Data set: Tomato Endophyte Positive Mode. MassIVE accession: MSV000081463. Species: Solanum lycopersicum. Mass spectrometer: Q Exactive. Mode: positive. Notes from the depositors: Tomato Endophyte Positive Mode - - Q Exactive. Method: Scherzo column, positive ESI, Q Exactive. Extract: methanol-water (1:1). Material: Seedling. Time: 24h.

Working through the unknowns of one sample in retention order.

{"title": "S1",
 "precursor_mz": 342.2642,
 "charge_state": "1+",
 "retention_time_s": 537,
 "peak_list": [[342.2642,0.62,"precursor"],[310.2371,0.46,"C18H32NO3+"],[200.1282,0.17,"C10H18NO3+"],[198.1487,0.21,"C11H20NO2+"],[182.1177,0.37,"C10H16NO2+"],[119.0856,0.16,"C9H11+"],[112.1121,0.17,"C7H14N+"],[95.0856,1.00,"C7H11+"],[93.0699,0.14,"C7H9+"],[81.0700,0.12,"C6H9+"]]}
Interpretation: Ion formula probably C19H36NO4+. Another ion of the same compound would help confirm this.

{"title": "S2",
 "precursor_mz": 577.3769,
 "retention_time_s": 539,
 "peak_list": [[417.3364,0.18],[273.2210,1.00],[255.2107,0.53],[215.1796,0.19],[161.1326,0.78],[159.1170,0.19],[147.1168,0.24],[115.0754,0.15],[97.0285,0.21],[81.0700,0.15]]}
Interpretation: Low-mass fragments fit 161.1326 C12H17+, 159.1170 C12H15+, 147.1168 C11H15+, 115.0754 C6H11O2+, 97.0285 C5H5O2+, 81.0700 C6H9+. Formula: undetermined. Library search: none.

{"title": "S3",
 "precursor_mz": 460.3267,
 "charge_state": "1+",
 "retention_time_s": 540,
 "peak_list": [[460.3290,0.23,"precursor"],[293.2107,0.09],[216.1597,1.00,"C11H22NO3+"],[198.1489,1.00,"C11H20NO2+"],[136.0618,0.48],[130.1227,0.15,"C7H16NO+"],[98.0601,0.13,"C5H8NO+"],[95.0855,0.10,"C7H11+"],[87.0441,0.19,"C4H7O2+"],[86.0602,0.51,"C4H8NO+"]]}
Interpretation: Ion formula probably C24H46NO7+.

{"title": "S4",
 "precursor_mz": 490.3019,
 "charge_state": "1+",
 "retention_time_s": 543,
 "peak_list": [[490.3026,0.76,"precursor"],[472.2927,0.09,"C25H38N5O4+"],[426.2505,0.04,"C23H32N5O3+"],[408.2394,0.03],[291.1948,0.03],[173.1173,0.05,"C9H17O3+"],[137.0963,0.03],[136.0619,1.00,"C5H6N5+"],[109.1013,0.13,"C8H13+"],[95.0857,0.03]]}
Interpretation: C25H40N5O5+; most likely C25H39N5O5 as [M+H]+. No structure assigned.

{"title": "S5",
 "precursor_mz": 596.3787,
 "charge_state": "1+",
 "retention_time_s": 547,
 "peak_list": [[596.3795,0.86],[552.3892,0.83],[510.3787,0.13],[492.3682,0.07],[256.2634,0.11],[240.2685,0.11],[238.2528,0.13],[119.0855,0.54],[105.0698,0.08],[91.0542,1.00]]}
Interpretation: Losses from the precursor: CO2 to 552.3892, C3H2O3 to 510.3787. Candidate ion formulas, none certain: C32H54NO9+ (100% of fragment height). Assuming C32H54NO9+: assigned ions: 552.3892 C31H54NO7+, 510.3787 C29H52NO6+, 492.3682 C29H50NO5+, 256.2634 C16H34NO+, 240.2685 C16H34N+, 238.2528 C16H32N+, 119.0855 C9H11+, 105.0698 C8H9+, 91.0542 C7H7+. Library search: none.

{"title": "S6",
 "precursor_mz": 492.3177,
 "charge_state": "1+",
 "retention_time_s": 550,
 "peak_list": [[492.3181,0.39,"precursor"],[449.1781,0.04],[293.2104,0.03],[248.1645,0.02],[245.1149,0.02],[244.1068,0.10],[187.0729,0.02],[136.0618,1.00,"C5H6N5+"],[121.0647,0.03],[109.1012,0.04]]}
Interpretation: Ion formula probably C25H42N5O5+.

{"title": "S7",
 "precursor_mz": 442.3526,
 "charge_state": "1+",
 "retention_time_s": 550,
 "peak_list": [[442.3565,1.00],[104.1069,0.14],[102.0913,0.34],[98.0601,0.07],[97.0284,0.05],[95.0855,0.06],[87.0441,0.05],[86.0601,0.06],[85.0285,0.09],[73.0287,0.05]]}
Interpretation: Candidate ion formulas, none certain: C25H48NO5+ (100% of fragment height). Assuming C25H48NO5+: fragment formulas: 104.1069 C5H14NO+, 102.0913 C5H12NO+, 98.0601 C5H8NO+, 97.0284 C5H5O2+, 95.0855 C7H11+, 87.0441 C4H7O2+, 86.0601 C4H8NO+, 85.0285 C4H5O2+, 73.0287 C3H5O2+. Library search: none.

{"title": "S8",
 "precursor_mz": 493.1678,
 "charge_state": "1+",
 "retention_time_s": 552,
 "peak_list": [[493.1675,1.00,"precursor"],[449.1782,0.36,"C21H30NaO9+"],[407.1677,0.07,"C19H28NaO8+"],[271.0423,0.03],[248.1639,0.04],[245.1146,0.23,"C13H18NaO3+"],[244.1068,0.82,"C13H17NaO3+•"],[187.0729,0.14,"C10H12NaO2+"],[136.0617,0.48],[121.0648,0.08,"C8H9O+"]]}
Interpretation: C22H30NaO11+; most likely C22H30O11 as [M+Na]+. No structure assigned.

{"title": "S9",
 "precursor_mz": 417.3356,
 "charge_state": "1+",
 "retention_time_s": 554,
 "peak_list": [[399.3387,0.29],[273.2211,0.36,"C19H29O+"],[255.2107,0.24,"C19H27+"],[215.1796,1.00,"C16H23+"],[161.1326,0.58,"C12H17+"],[127.1117,0.26,"C8H15O+"],[125.0961,0.38,"C8H13O+"],[123.1167,0.24,"C9H15+"],[109.1012,0.48,"C8H13+"],[81.0700,0.32,"C6H9+"]]}
Interpretation: C27H45O3+; most likely C27H44O3 as [M+H]+. No structure assigned.
Candidates for C27H44O3 [M+H]+, with the chance of each: CC1CCC2(OC1)OC1CC3C4CCC5CCC(O)CC5(C)C4CCC3(C)C1C2C (0.09); CC1=C(CCC(C)CO)OC2CC3C4CCC5CC(O)CCC5(C)C4CCC3(C)C12 (0.04); CC1CCC2(OC1)OC1CC3C4CCC5CCCCC5(C)C4CCC3(C)C1(O)C2C (0.04); Spirostan-23-ol, CC1COC2(OC3CC4C5CCC6CCCCC6(C)C5CCC4(C)C3C2C)C(O)C1 (0.04); something else (0.79)

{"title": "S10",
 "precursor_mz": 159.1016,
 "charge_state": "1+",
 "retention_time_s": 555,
 "peak_list": [[159.1016,1.00,"precursor"],[148.9768,0.07],[146.9614,0.08],[131.0855,0.33],[128.9507,0.08],[117.9595,0.12],[117.0699,0.16],[103.0754,0.92,"C5H11O2+"],[91.0542,0.10,"C7H7+"],[85.0648,0.28,"C5H9O+"]]}
Interpretation: C8H15O3+; most likely C8H14O3 as [M+H]+. No structure assigned.
Candidates for C8H14O3 [M+H]+, with the chance of each: oxolan-2-ylmethyl propanoate, CCC(=O)OCC1CCCO1 (0.34); 3-oxopropyl 3-methylbutanoate, CC(C)CC(=O)OCCC=O (0.21); something else (0.45)

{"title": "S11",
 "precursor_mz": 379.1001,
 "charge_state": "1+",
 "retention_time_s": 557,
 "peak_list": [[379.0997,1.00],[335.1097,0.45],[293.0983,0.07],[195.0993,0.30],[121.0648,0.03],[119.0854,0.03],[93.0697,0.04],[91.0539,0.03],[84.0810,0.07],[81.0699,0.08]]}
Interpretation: Losses from the precursor: CO2 to 335.1097. Low-mass fragments fit 121.0648 C8H9O+, 119.0854 C9H11+, 93.0697 C7H9+, 91.0539 C7H7+, 84.0810 C5H10N+, 81.0699 C6H9+. Formula: undetermined. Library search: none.

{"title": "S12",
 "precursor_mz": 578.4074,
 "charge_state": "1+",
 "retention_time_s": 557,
 "peak_list": [[578.4051,1.00,"precursor"],[560.3951,0.10,"C33H54NO6+"],[255.2106,0.12,"C19H27+"],[161.1326,0.16,"C12H17+"],[159.1170,0.05,"C12H15+"],[147.1169,0.07,"C11H15+"],[126.1277,0.04,"C8H16N+"],[91.0390,0.04,"C3H7O3+"],[85.0285,0.05,"C4H5O2+"],[70.0654,0.05,"C4H8N+"]]}
Interpretation: Tentatively CC1CCC2(NC1)OC1CC3C4CCC5CC(OC6OC(CO)C(O)C(O)C6O)CCC5(C)C4CCC3(C)C1C2C or a related isomer (C33H55NO7, [M+H]+). Likely class: Steroids and steroid derivatives. A better scan would help confirm this.
Candidates for C33H55NO7 [M+H]+, with the chance of each: CC1CCC2(NC1)OC1CC3C4CCC5CC(OC6OC(CO)C(O)C(O)C6O)CCC5(C)C4CCC3(C)C1C2C (0.62); something else (0.38)

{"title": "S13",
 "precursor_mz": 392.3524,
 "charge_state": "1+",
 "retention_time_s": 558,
 "peak_list": [[392.3523,1.00,"precursor"],[300.2888,0.12,"C18H38NO2+"],[282.2783,0.03,"C18H36NO+"],[256.2637,0.05,"C16H34NO+"],[242.2465,0.03],[136.0618,0.43],[135.0805,0.04,"C9H11O+"],[119.0855,0.13,"C9H11+"],[117.0699,0.08,"C9H9+"],[91.0542,0.50,"C7H7+"]]}
Interpretation: Ion formula probably C25H46NO2+.

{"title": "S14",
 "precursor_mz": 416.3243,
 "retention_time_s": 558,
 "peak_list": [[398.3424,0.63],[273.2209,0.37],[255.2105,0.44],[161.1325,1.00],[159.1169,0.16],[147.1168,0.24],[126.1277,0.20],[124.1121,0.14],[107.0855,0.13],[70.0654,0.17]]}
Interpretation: Low-mass fragments fit 161.1325 C12H17+, 159.1169 C12H15+, 147.1168 C11H15+, 126.1277 C8H16N+, 124.1121 C8H14N+, 107.0855 C8H11+, 70.0654 C4H8N+. Commonly read as 70.0654 (proline immonium), though other structures fit. Formula: undetermined. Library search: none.

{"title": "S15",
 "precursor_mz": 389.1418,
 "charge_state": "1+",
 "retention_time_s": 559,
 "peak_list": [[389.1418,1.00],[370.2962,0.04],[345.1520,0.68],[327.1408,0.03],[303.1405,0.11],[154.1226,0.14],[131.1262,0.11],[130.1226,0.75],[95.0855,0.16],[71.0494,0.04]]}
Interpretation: C15H26NaO10+; most likely C15H26O10 as [M+Na]+. No structure assigned.

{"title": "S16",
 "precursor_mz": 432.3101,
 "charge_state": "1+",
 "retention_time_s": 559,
 "peak_list": [[414.3277,0.15],[312.2526,0.14,"C18H34NO3+"],[294.2416,0.08,"C18H32NO2+"],[273.2208,0.09,"C19H29O+"],[174.1490,0.56,"C9H20NO2+"],[162.1268,0.09,"C11H16N+"],[161.1326,0.12,"C12H17+"],[156.1384,0.37,"C9H18NO+"],[121.0648,1.00,"C8H9O+"],[93.0699,0.14,"C7H9+"]]}
Interpretation: C26H42NO4+; most likely C26H41NO4 as [M+H]+. No structure assigned.

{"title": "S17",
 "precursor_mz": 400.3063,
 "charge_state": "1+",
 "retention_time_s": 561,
 "peak_list": [[382.2951,0.10,"C22H40NO4+"],[336.2530,0.12,"C20H34NO3+"],[152.1069,0.07,"C9H14NO+"],[136.0617,0.08],[128.1069,1.00,"C7H14NO+"],[124.1121,0.08,"C8H14N+"],[111.0804,0.22,"C7H11O+"],[110.0964,0.09,"C7H12N+"],[93.0699,0.12,"C7H9+"],[83.0856,0.07,"C6H11+"]]}
Interpretation: Ion formula probably C22H42NO5+.

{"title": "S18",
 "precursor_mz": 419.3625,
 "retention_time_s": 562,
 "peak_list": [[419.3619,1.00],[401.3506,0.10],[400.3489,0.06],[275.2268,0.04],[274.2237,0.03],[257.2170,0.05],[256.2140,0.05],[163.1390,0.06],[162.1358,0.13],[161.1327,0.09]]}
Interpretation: Low-mass fragments fit 161.1327 C12H17+. Formula: undetermined. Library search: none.

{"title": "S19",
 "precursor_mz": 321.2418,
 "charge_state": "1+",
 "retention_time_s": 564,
 "peak_list": [[275.2000,1.00,"C18H27O2+"],[151.1117,0.48,"C10H15O+"],[149.0961,0.32,"C10H13O+"],[133.1011,0.31,"C10H13+"],[119.0855,0.31,"C9H11+"],[107.0855,0.59,"C8H11+"],[105.0699,0.37,"C8H9+"],[93.0699,0.39,"C7H9+"],[81.0700,0.44,"C6H9+"],[79.0544,0.40,"C6H7+"]]}
Interpretation: Tentatively the lipid FA 18:4;O ethyl ester (C20H32O3, [M+H]+).

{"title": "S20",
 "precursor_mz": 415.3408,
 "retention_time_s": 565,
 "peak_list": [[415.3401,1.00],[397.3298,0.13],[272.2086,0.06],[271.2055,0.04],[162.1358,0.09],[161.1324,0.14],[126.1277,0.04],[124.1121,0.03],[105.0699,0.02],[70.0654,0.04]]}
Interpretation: Ion formula probably C27H44NO2+. What was isolated is the M+1 isotope of that ion.

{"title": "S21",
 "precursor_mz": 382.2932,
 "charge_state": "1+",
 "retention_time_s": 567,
 "peak_list": [[382.2941,1.00,"precursor"],[364.2871,0.12],[346.3102,0.12],[275.2002,0.13],[119.0855,0.59,"C9H11+"],[107.0854,0.13,"C8H11+"],[95.0491,0.15,"C6H7O+"],[91.0542,0.35,"C7H7+"],[81.0700,0.15,"C6H9+"],[79.0544,0.12,"C6H7+"]]}
Interpretation: Ion formula C22H40NO4+; adduct and structure open. A better scan would help confirm this.

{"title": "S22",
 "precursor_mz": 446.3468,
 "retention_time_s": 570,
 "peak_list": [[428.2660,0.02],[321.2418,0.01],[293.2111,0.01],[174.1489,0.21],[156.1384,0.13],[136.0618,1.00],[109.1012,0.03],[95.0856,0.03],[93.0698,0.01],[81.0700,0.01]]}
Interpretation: Low-mass fragments fit 174.1489 C9H20NO2+, 156.1384 C9H18NO+, 136.0618 C5H6N5+. Commonly read as 136.0618 (protonated adenine), though other structures fit. Formula: undetermined. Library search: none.

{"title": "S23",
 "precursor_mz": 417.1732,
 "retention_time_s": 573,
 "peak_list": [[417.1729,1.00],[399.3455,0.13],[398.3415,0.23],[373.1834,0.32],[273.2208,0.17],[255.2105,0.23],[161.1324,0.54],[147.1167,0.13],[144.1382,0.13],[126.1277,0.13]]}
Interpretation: Losses from the precursor: CO2 to 373.1834. Low-mass fragments fit 161.1324 C12H17+, 147.1167 C11H15+, 144.1382 C8H18NO+, 126.1277 C8H16N+. Formula: undetermined. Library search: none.

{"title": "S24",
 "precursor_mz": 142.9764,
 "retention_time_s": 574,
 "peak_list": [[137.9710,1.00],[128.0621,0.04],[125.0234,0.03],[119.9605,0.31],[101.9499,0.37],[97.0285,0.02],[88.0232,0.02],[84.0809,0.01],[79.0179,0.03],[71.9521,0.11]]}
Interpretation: Likely inorganic or metal-containing ion.

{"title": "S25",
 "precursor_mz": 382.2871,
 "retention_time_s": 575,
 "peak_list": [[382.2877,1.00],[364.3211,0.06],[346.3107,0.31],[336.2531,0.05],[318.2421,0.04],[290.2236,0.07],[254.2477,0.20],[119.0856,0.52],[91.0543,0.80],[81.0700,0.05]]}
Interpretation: Losses from the precursor: HCl to 346.3107. Low-mass fragments fit 119.0856 C9H11+, 91.0543 C7H7+, 81.0700 C6H9+. Commonly read as 91.0543 (benzyl or tropylium), though other structures fit. Formula: undetermined. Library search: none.

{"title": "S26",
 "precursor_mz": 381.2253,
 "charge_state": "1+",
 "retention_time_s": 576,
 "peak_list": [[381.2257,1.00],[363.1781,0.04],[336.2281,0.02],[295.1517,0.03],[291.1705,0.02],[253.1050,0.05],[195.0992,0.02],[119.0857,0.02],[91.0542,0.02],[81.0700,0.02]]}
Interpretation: Low-mass fragments fit 119.0857 C9H11+, 91.0542 C7H7+, 81.0700 C6H9+. Commonly read as 91.0542 (benzyl or tropylium), though other structures fit. Formula: undetermined. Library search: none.

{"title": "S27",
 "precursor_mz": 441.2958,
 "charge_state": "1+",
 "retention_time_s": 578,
 "peak_list": [[441.2958,0.57,"precursor"],[378.2640,0.26,"C22H36NO4+"],[360.2535,0.35,"C22H34NO3+"],[312.2526,0.16,"C18H34NO3+"],[295.2261,0.23,"C18H31O3+"],[277.2158,0.35,"C18H29O2+"],[147.0764,0.38,"C5H11N2O3+"],[130.0499,1.00,"C5H8NO3+"],[84.0445,0.59,"C4H6NO+"],[81.0700,0.14,"C6H9+"]]}
Interpretation: C23H41N2O6+; most likely C23H40N2O6 as [M+H]+. No structure assigned.

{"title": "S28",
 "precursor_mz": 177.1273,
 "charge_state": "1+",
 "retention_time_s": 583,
 "peak_list": [[177.1274,1.00,"precursor"],[159.1169,0.45,"C12H15+"],[145.0284,0.74],[133.1012,0.29,"C10H13+"],[131.0855,0.20,"C10H11+"],[117.0698,0.18,"C9H9+"],[117.0334,0.46],[93.0699,0.31,"C7H9+"],[91.0542,0.23,"C7H7+"],[81.0700,0.22,"C6H9+"]]}
Interpretation: Ion formula C12H17O+; adduct and structure open.

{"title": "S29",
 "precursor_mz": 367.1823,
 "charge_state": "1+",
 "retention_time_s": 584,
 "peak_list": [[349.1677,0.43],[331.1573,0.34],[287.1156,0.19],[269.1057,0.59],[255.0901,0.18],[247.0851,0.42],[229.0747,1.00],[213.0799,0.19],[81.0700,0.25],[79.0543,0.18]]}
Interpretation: Low-mass fragments fit 81.0700 C6H9+, 79.0543 C6H7+. Formula: undetermined. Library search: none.

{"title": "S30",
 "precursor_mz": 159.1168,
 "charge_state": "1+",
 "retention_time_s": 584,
 "peak_list": [[159.1169,1.00,"precursor"],[148.9771,0.24],[146.9613,0.11],[131.0855,0.59,"C10H11+"],[130.9664,0.11],[117.9595,0.11],[117.0699,0.40,"C9H9+"],[105.0698,0.12,"C8H9+"],[91.0542,0.13,"C7H7+"],[71.9296,0.10]]}
Interpretation: Ion formula probably C12H15+.
